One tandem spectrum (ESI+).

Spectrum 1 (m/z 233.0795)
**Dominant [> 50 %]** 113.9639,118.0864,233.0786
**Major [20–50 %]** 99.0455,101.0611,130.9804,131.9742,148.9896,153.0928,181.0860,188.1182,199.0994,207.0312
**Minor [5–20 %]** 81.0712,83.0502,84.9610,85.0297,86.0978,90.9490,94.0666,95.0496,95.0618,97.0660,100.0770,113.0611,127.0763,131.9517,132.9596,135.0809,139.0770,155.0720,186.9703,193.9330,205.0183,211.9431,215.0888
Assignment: Low-mass fragments fit 135.0809 C9H11O+, 118.0864 C5H12NO2+, 95.0496 C6H7O+. Elutes at 37 s.

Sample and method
Source given for the study: environmental samples
Acquired on: Q Exactive
Study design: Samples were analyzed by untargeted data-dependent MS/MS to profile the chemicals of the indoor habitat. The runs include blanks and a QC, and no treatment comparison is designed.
Material: surface swab
Setting: roommates apartment
Extract: 50% ethanol swab
Dataset: MS Human Habitat Group 4
Tags: Room, floor, furniture, environment
MassIVE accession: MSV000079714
